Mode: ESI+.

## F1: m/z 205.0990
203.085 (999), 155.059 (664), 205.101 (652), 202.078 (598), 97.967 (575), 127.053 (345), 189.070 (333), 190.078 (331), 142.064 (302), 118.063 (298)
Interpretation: Ion formula probably C16H13+. Observed at 1.6 min.

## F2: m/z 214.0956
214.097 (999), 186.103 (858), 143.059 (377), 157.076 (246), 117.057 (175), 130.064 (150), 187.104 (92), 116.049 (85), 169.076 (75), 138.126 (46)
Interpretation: Ion C12H12N3O+, likely [M+H]+ of C12H11N3O; structure open. Observed at 1.6 min.

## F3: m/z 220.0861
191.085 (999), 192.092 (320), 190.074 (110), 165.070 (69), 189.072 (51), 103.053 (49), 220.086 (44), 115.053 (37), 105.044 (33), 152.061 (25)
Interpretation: Neutral losses: CO to 192.092, CH2O to 190.074. Observed at 1.7 min.

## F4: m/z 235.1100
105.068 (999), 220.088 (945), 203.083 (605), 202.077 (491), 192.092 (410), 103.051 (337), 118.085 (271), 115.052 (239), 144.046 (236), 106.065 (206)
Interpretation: Neutral losses: CH4O to 203.083, C3H9NO2 to 144.046. Fragments with one fitting formula: 118.085 C5H12NO2+. Observed at 1.7 min.

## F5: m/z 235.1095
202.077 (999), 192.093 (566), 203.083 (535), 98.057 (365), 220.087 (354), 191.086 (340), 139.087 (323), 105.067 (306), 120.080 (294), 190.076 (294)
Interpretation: Neutral losses: CH4O to 203.083. Fragments with one fitting formula: 139.087 C7H11N2O+. Observed at 1.8 min.

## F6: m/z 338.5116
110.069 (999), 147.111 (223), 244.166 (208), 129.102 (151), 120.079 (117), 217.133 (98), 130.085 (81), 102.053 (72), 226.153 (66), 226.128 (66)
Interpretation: Fragments with one fitting formula: 102.053 C4H8NO2+. Observed at 3.5 min.

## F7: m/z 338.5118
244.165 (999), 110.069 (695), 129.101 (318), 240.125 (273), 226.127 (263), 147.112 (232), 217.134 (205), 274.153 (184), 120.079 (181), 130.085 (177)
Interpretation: Unassigned. Observed at 3.5 min.

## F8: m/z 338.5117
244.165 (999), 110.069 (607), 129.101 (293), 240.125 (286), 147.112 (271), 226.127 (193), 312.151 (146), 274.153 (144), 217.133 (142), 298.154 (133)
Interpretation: Unassigned. Observed at 3.6 min.

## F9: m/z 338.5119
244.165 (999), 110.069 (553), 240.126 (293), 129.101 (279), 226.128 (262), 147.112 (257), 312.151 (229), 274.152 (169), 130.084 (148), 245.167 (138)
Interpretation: No annotation. Observed at 3.6 min.

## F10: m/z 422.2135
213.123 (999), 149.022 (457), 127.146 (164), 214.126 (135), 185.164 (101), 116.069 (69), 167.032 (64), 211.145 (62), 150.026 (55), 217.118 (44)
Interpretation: Fragments with one fitting formula: 127.146 C9H19+, 116.069 C5H10NO2+. Observed at 3.6 min.

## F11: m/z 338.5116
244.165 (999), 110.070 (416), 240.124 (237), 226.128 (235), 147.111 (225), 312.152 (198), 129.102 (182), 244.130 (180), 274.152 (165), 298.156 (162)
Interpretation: No confident match or formula. Observed at 3.6 min.

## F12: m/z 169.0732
169.076 (999, C11H9N2+ (precursor)), 115.053 (501, C9H7+ loss of C2H2N2), 116.056 (63), 142.064 (60, C10H8N+ loss of HCN), 141.056 (48), 140.048 (24, C10H6N+ loss of CH3N), 117.052 (15), 130.063 (12), 114.045 (12), 167.060 (10)
Interpretation: Tentatively Norharman, c1ccc2c(c1)[nH]c1cnccc12 (C11H8N2, [M+H]+). Likely class: Indoles and derivatives. Estimated probability 0.58. Observed at 3.7 min.
Possible structures for C11H8N2 [M+H]+ (probability): Norharman, c1ccc2c(c1)[nH]c1cnccc12: 58% | 5-Carboline, c1ccc2c(c1)[nH]c1ccncc12: 5% | none of these: 37%

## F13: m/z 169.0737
169.076 (999, C11H9N2+ (precursor)), 115.053 (576, C9H7+ loss of C2H2N2), 142.064 (77, C10H8N+ loss of HCN), 116.054 (69), 140.048 (42, C10H6N+ loss of CH3N), 141.056 (38), 167.057 (29), 114.046 (16), 130.064 (16), 143.068 (11)
Interpretation: Tentatively Norharman, c1ccc2c(c1)[nH]c1cnccc12 (C11H8N2, [M+H]+). Likely class: Indoles and derivatives. Estimated probability 0.59. Observed at 3.7 min.
Possible structures for C11H8N2 [M+H]+ (probability): Norharman, c1ccc2c(c1)[nH]c1cnccc12: 59% | 5-Carboline, c1ccc2c(c1)[nH]c1ccncc12: 5% | none of these: 36%

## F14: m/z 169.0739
169.076 (999, C11H9N2+ (precursor)), 115.053 (573, C9H7+ loss of C2H2N2), 142.064 (62, C10H8N+ loss of HCN), 116.056 (44), 141.057 (27), 140.048 (26, C10H6N+ loss of CH3N), 117.056 (14), 130.063 (13), 143.069 (10), 120.082 (9)
Interpretation: Tentatively Norharman, c1ccc2c(c1)[nH]c1cnccc12 (C11H8N2, [M+H]+). Likely class: Indoles and derivatives. Estimated probability 0.58. Observed at 3.7 min.
Possible structures for C11H8N2 [M+H]+ (probability): Norharman, c1ccc2c(c1)[nH]c1cnccc12: 58% | 5-Carboline, c1ccc2c(c1)[nH]c1ccncc12: 5% | none of these: 37%

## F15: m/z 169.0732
169.076 (999, C11H9N2+ (precursor)), 115.053 (536, C9H7+ loss of C2H2N2), 142.062 (79, C10H8N+ loss of HCN), 140.048 (46, C10H6N+ loss of CH3N), 141.056 (39), 116.055 (36), 167.060 (16), 130.065 (12), 149.104 (11), 105.044 (7)
Interpretation: Tentatively Norharman, c1ccc2c(c1)[nH]c1cnccc12 (C11H8N2, [M+H]+). Likely class: Indoles and derivatives. Estimated probability 0.59. Observed at 3.7 min.
Possible structures for C11H8N2 [M+H]+ (probability): Norharman, c1ccc2c(c1)[nH]c1cnccc12: 59% | 5-Carboline, c1ccc2c(c1)[nH]c1ccncc12: 5% | none of these: 36%

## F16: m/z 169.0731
169.076 (999, C11H9N2+ (precursor)), 115.053 (474, C9H7+ loss of C2H2N2), 142.063 (81, C10H8N+ loss of HCN), 116.054 (36), 141.056 (29), 140.049 (19), 167.060 (14), 114.044 (10), 143.068 (9), 103.052 (7)
Interpretation: Tentatively Norharman, c1ccc2c(c1)[nH]c1cnccc12 (C11H8N2, [M+H]+). Likely class: Indoles and derivatives. Estimated probability 0.59. Observed at 3.8 min.
Possible structures for C11H8N2 [M+H]+ (probability): Norharman, c1ccc2c(c1)[nH]c1cnccc12: 59% | 5-Carboline, c1ccc2c(c1)[nH]c1ccncc12: 5% | none of these: 36%

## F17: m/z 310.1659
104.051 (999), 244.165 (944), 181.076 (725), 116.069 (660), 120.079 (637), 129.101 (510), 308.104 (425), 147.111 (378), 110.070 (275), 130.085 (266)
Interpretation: Fragments with one fitting formula: 116.069 C5H10NO2+. Observed at 4.0 min.

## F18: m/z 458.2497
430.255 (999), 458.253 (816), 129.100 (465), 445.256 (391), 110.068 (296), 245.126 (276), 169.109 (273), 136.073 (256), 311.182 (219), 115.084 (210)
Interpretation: Neutral losses: CO to 430.255. Fragments with one fitting formula: 115.084 C5H11N2O+. Observed at 4.1 min.

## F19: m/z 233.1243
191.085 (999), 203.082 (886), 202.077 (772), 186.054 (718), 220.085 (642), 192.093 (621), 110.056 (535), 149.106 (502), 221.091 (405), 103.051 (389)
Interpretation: Ion formula probably C11H18N2NaO2+. This ion alone may not settle the call. Much of the strong signal is not assigned to this ion. Observed at 4.3 min.

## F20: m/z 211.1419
195.092 (999), 98.058 (709, C5H8NO+ loss of C6H11NO), 120.080 (428, C8H10N+ loss of C3H9NO2), 211.142 (408, C11H19N2O2+ (precursor)), 154.073 (249), 140.049 (227), 142.063 (193), 167.060 (192), 183.150 (191, C10H19N2O+ loss of CO), 114.091 (184, C6H12NO+ loss of C5H7NO)
Interpretation: Ion formula probably C11H19N2O2+. This scan alone may not settle the call. Estimated probability 0.88. Observed at 4.3 min.

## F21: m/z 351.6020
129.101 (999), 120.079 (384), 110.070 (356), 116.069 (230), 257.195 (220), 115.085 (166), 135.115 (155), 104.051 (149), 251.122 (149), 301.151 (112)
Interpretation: Fragments with one fitting formula: 116.069 C5H10NO2+, 115.085 C5H11N2O+. Observed at 4.3 min.

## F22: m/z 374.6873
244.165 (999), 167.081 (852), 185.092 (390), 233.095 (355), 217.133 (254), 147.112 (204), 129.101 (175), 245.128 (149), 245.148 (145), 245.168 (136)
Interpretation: Unassigned. Observed at 4.4 min.

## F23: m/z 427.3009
427.302 (999, C20H39N6O4+ (precursor)), 409.291 (746, C20H37N6O3+ loss of H2O), 99.090 (589, C5H11N2+), 128.106 (289, C7H14NO+), 367.270 (215, C19H35N4O3+ loss of CH4N2O), 100.074 (209, C5H10NO+), 212.175 (181), 142.096 (175, C6H12N3O+), 410.295 (162), 141.112 (151, C6H13N4+)
Interpretation: [M+H]+ of C20H38N6O4; probably leupeptin, CC(=O)NC(CC(C)C)C(=O)NC(CC(C)C)C(=O)NC(C=O)CCCNC(=N)N or a near isomer. Likely class: Carboxylic acids and derivatives. Estimated probability 0.79. Observed at 4.6 min.
Possible structures for C20H38N6O4 [M+H]+ (probability): leupeptin, CC(=O)NC(CC(C)C)C(=O)NC(CC(C)C)C(=O)NC(C=O)CCCNC(=N)N: 24% | Acetyl-leucyl-isoleucyl-argininal, CCC(C)C(NC(=O)C(CC(C)C)NC(C)=O)C(=O)NC(C=O)CCCNC(=N)N: 3% | none of these: 73%

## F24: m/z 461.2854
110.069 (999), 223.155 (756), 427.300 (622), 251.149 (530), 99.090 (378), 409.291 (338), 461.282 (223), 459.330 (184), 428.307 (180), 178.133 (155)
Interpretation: Fragments with one fitting formula: 99.090 C5H11N2+. Observed at 4.7 min.

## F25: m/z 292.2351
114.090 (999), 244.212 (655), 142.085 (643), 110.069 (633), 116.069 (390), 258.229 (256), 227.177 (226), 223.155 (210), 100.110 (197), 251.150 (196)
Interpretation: Fragments with one fitting formula: 100.110 C6H14N+. Observed at 4.8 min.

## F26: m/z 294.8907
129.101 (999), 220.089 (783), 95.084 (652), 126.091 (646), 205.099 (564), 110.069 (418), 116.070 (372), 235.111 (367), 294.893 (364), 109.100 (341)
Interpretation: No confident match or formula. Observed at 5.2 min.

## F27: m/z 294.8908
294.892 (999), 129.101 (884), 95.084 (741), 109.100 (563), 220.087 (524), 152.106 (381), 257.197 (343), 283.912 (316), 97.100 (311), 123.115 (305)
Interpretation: No annotation. Observed at 5.3 min.

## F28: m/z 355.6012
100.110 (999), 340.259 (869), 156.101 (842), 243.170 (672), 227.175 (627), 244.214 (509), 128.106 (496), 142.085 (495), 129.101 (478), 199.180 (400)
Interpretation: Fragments with one fitting formula: 100.110 C6H14N+. Observed at 5.5 min.

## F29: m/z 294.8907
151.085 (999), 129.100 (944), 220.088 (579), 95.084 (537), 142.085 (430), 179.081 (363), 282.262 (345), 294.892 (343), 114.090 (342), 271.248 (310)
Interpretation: Unknown. Observed at 5.6 min.

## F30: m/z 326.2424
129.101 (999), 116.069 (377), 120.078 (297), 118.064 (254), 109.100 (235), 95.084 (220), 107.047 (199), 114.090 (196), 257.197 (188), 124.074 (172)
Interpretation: Fragments with one fitting formula: 116.069 C5H10NO2+. Formula candidates: C17H32N3O3+, score 0.19. Observed at 5.7 min.

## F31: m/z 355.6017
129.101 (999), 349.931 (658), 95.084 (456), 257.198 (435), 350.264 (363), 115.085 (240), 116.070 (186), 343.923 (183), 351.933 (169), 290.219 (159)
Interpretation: Fragments with one fitting formula: 116.070 C5H10NO2+, 115.085 C5H11N2O+. Observed at 6.0 min.

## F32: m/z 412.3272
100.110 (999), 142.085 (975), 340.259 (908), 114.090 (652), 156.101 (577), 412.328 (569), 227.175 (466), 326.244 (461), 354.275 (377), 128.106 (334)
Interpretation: Fragments with one fitting formula: 100.110 C6H14N+. Observed at 6.4 min.

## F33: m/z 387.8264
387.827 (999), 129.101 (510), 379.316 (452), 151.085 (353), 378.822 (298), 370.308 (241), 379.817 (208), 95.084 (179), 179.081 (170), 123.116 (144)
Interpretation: Unassigned. Observed at 7.1 min.

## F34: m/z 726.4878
326.244 (999), 439.328 (389), 552.412 (231), 327.247 (181), 196.133 (164, C11H18NO2+), 213.160 (141), 440.331 (112), 553.415 (83), 185.164 (73, C10H21N2O+), 142.085 (50, C7H12NO2+)
Interpretation: Ion C39H64N7O6+, likely [M+H]+ of C39H63N7O6; structure open. Estimated probability 0.81. Observed at 7.3 min.
Possible structures for C39H63N7O6 [M+H]+ (probability): CNC(C(=O)NC(C(=O)N(C)C(C(=O)N(C)C(C(=O)N(C)C(C(=O)NCC(=O)c1c[nH]c2ccccc12)C(C)C)C(C)C)C(C)C)C(C)C)C(C)C (in silico): 15% | CC(C)C(N)C(=O)N(C)C(C(=O)N(C)C(C(=O)N(C)C(C(=O)N(C)C(C(=O)NCC(=O)c1c[nH]c2ccccc12)C(C)C)C(C)C)C(C)C)C(C)C (in silico): 3% | none of these: 82%

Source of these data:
Organism or sample type: Xenorhabdus
Instrument: impact
Preparation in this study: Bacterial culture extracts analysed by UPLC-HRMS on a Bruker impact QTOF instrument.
Project: Xenorhabdus Photorhabdus GoetheUni
Repository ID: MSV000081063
